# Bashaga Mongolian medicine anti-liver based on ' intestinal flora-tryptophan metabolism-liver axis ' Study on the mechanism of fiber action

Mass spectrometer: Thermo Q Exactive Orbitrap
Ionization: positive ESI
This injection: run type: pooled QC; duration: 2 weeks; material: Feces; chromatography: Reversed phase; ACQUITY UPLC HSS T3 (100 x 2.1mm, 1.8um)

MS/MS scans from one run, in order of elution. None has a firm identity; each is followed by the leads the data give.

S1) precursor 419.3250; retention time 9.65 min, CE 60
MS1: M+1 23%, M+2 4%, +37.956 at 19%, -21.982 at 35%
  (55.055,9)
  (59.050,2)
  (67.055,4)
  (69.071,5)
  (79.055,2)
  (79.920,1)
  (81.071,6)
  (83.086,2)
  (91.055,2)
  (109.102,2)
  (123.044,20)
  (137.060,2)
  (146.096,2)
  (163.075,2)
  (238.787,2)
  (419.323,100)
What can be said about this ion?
Small ions: 123.044 C7H7O2+, 109.102 C8H13+, 91.055 C7H7+, 83.086 C6H11+, 81.071 C6H9+, 79.055 C6H7+, 55.055 C4H7+.

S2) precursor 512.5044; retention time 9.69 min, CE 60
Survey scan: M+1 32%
  (55.055,10) "C4H7+"
  (57.071,67) "C4H9+"
  (58.066,6)
  (67.055,12) "C5H7+"
  (69.071,6) "C5H9+"
  (70.066,38)
  (71.086,27) "C5H11+"
  (73.029,11) "C3H5O2+"
  (81.071,5) "C6H9+"
  (85.029,3)
  (85.102,11) "C6H13+"
  (88.076,23)
  (89.060,20)
  (95.086,5) "C7H11+"
  (102.092,17)
  (133.087,3)
  (256.264,100)
  (274.275,5) "C16H36NO2+"
  (283.263,91)
  (512.505,60) "C32H66NO3+ (precursor)"
Which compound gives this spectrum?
Composition C32H66NO3+; not identified further. Likely class: Fatty Acyls. (p = 0.99)

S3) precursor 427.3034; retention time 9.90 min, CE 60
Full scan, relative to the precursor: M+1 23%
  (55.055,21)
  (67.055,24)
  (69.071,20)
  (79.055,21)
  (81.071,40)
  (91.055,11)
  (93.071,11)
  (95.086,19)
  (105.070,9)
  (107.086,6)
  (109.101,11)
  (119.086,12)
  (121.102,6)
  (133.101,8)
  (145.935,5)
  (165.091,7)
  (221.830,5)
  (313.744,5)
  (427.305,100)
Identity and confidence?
Small ions: 121.102 C9H13+, 119.086 C9H11+, 109.101 C8H13+, 107.086 C8H11+, 105.070 C8H9+, 95.086 C7H11+, 93.071 C7H9+, 91.055 C7H7+, 81.071 C6H9+, 79.055 C6H7+, 69.071 C5H9+.

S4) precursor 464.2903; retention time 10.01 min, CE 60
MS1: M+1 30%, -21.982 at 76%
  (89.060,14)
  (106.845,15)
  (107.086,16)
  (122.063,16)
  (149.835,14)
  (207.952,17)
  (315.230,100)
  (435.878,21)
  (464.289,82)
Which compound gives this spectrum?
Small ions: 107.086 C8H11+, 89.060 C4H9O2+.

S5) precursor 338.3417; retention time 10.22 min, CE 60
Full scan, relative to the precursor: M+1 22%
  (55.019,7) "C3H3O+"
  (55.055,100) "C4H7+"
  (57.034,4)
  (57.071,67) "C4H9+"
  (67.055,27) "C5H7+"
  (69.071,80) "C5H9+"
  (71.086,19) "C5H11+"
  (72.082,42) "C4H10N+"
  (74.992,3)
  (79.055,22) "C6H7+"
  (81.071,32) "C6H9+"
  (83.086,35) "C6H11+"
  (84.081,4)
  (85.102,5) "C6H13+"
  (86.061,6) "C4H8NO+"
  (93.070,13) "C7H9+"
  (95.086,21) "C7H11+"
  (97.065,7) "C6H9O+"
  (97.102,24) "C7H13+"
  (100.076,6) "C5H10NO+"
  (107.086,14) "C8H11+"
  (109.102,8) "C8H13+"
  (111.081,4)
  (111.118,6) "C8H15+"
  (114.091,7) "C6H12NO+"
  (121.101,12) "C9H13+"
  (125.096,4)
  (128.107,4) "C7H14NO+"
  (135.117,11) "C10H15+"
  (142.122,4)
  (149.133,5) "C11H17+"
  (235.923,3)
  (321.313,4)
  (338.342,71) "C22H44NO+ (precursor)"
What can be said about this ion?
C22H44NO+; most likely C22H43NO as [M+H]+. No structure assigned. (p = 0.80)

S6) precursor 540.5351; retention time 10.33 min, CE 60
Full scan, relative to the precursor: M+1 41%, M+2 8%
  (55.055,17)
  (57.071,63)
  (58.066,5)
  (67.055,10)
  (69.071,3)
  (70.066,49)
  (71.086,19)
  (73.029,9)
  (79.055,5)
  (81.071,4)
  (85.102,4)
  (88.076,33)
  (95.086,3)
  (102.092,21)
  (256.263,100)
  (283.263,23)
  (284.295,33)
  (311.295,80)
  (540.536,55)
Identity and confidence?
Composition C34H70NO3+; not identified further.

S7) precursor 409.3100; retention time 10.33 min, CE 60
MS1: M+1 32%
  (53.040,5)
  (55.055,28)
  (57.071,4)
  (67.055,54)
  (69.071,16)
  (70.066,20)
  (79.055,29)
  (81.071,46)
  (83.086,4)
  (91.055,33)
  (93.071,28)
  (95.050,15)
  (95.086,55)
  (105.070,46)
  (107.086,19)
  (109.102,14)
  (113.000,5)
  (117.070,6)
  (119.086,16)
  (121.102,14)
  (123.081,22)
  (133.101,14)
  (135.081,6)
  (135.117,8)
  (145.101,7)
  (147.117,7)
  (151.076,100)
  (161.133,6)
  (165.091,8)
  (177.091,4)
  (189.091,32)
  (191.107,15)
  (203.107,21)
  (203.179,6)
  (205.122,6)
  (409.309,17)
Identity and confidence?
Small ions: 161.133 C12H17+, 135.117 C10H15+, 135.081 C9H11O+, 133.101 C10H13+, 123.081 C8H11O+, 121.102 C9H13+, 119.086 C9H11+, 117.070 C9H9+, 109.102 C8H13+, 107.086 C8H11+, 105.070 C8H9+, 95.086 C7H11+, 95.050 C6H7O+, 93.071 C7H9+, 91.055 C7H7+, 81.071 C6H9+, 79.055 C6H7+, 70.066 C4H8N+, 69.071 C5H9+.

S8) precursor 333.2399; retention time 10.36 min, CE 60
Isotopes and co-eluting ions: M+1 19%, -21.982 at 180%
  (55.055,10) "C4H7+"
  (57.071,6) "C4H9+"
  (57.936,42)
  (59.931,47)
  (67.055,18) "C5H7+"
  (73.029,6) "C3H5O2+"
  (79.055,36) "C6H7+"
  (81.071,39) "C6H9+"
  (91.055,85) "C7H7+"
  (93.070,25) "C7H9+"
  (95.086,16) "C7H11+"
  (105.070,100) "C8H9+"
  (106.073,6)
  (106.079,16) "C8H10+•"
  (107.086,22) "C8H11+"
  (111.081,6) "C7H11O+"
  (116.972,20)
  (117.070,9) "C9H9+"
  (118.968,40)
  (119.086,97) "C9H11+"
  (120.094,23) "C9H12+•"
  (121.065,6) "C8H9O+"
  (123.081,6) "C8H11O+"
  (133.101,20) "C10H13+"
  (134.110,5)
  (139.988,9)
  (141.984,8)
  (145.101,6)
  (147.117,21)
  (161.133,68) "C12H17+"
  (162.136,17)
  (176.156,42) "C13H20+•"
  (184.019,5)
  (208.040,7)
  (210.035,10)
  (333.241,36) "C19H34NaO3+ (precursor)"
Annotation?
A weak lead: FA 18:2;O methyl ester, C19H34O3, [M+Na]+. Another ion of the same compound would help confirm this. (p = 0.60)

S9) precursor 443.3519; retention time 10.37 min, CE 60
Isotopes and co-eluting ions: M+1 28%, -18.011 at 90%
  (55.055,49) "C4H7+"
  (57.071,19) "C4H9+"
  (67.055,55) "C5H7+"
  (69.071,100) "C5H9+"
  (79.055,49) "C6H7+"
  (81.071,65) "C6H9+"
  (83.050,18) "C5H7O+"
  (91.055,83) "C7H7+"
  (93.071,53) "C7H9+"
  (95.086,75) "C7H11+"
  (97.065,27) "C6H9O+"
  (105.070,93) "C8H9+"
  (107.086,56) "C8H11+"
  (109.102,42) "C8H13+"
  (115.055,28) "C9H7+"
  (117.058,17)
  (117.070,20) "C9H9+"
  (118.066,78)
  (119.086,85) "C9H11+"
  (121.101,39) "C9H13+"
  (130.065,24)
  (131.085,22) "C10H11+"
  (132.081,35)
  (133.101,56) "C10H13+"
  (135.117,19) "C10H15+"
  (144.081,19)
  (145.101,21) "C11H13+"
  (146.060,83)
  (147.117,31) "C11H15+"
  (159.092,41)
  (159.117,18)
  (161.133,23) "C12H17+"
  (175.148,22) "C13H19+"
  (188.071,83)
  (189.164,58)
  (397.344,15)
Identity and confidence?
C29H47O3+; most likely C29H46O3 as [M+H]+. No structure assigned. (p = 0.84)

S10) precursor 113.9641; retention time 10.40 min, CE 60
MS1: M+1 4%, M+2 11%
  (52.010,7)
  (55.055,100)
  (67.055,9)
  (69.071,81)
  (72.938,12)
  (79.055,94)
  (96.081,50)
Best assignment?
Unknown.

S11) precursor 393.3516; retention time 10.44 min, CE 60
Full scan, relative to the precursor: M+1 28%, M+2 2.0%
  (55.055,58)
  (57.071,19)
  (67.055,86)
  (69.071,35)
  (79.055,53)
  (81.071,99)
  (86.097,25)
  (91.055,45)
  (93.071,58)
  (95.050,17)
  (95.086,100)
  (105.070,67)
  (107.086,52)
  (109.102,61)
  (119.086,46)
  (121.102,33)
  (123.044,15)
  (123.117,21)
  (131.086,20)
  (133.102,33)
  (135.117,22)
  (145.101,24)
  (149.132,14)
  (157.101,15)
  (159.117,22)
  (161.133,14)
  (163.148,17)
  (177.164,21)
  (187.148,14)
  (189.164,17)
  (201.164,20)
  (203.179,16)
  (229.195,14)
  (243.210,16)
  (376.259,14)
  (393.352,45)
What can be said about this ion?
Small ions: 159.117 C12H15+, 133.102 C10H13+, 131.086 C10H11+, 123.117 C9H15+, 123.044 C7H7O2+, 121.102 C9H13+, 119.086 C9H11+, 109.102 C8H13+, 107.086 C8H11+, 105.070 C8H9+, 95.086 C7H11+, 95.050 C6H7O+, 93.071 C7H9+, 91.055 C7H7+, 86.097 C5H12N+, 81.071 C6H9+, 79.055 C6H7+, 67.055 C5H7+.

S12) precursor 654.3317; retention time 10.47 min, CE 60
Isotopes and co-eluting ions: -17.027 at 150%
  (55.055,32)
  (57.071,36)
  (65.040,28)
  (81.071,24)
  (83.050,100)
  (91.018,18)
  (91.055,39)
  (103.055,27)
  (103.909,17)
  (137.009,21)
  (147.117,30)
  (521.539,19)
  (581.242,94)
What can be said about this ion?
Small ions: 147.117 C11H15+, 91.055 C7H7+, 83.050 C5H7O+, 81.071 C6H9+.

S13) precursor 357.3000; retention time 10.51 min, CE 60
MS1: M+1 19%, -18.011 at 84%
  (53.039,4)
  (55.019,3)
  (55.055,100) "C4H7+"
  (57.034,13) "C3H5O+"
  (57.071,29) "C4H9+"
  (65.039,3)
  (67.055,80) "C5H7+"
  (69.071,70) "C5H9+"
  (71.050,3)
  (71.086,10) "C5H11+"
  (79.055,56) "C6H7+"
  (81.071,57) "C6H9+"
  (83.086,33) "C6H11+"
  (85.102,3)
  (91.055,15) "C7H7+"
  (93.071,41) "C7H9+"
  (95.050,9) "C6H7O+"
  (95.086,35) "C7H11+"
  (97.065,16) "C6H9O+"
  (97.102,17) "C7H13+"
  (105.071,3)
  (107.086,25) "C8H11+"
  (109.102,15) "C8H13+"
  (111.117,3)
  (121.101,31) "C9H13+"
  (123.117,7) "C9H15+"
  (135.117,23) "C10H15+"
  (149.132,10)
  (247.243,17) "C18H31+"
  (265.251,6)
  (339.290,6)
What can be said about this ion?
A weak lead: MG 18:1, C21H40O4, [M+H]+. (p = 0.50)

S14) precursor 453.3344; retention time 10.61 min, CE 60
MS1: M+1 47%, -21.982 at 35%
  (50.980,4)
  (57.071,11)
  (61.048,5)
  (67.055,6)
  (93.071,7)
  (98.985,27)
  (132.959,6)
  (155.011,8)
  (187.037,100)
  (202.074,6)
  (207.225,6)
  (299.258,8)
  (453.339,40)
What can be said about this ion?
Small ions: 93.071 C7H9+, 67.055 C5H7+.

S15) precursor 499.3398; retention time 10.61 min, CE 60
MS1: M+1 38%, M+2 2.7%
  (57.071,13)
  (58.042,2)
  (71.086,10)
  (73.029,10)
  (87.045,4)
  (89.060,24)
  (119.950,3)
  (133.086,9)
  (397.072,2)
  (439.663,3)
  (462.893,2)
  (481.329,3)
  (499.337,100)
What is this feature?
Small ions: 89.060 C4H9O2+, 87.045 C4H7O2+, 73.029 C3H5O2+, 71.086 C5H11+.
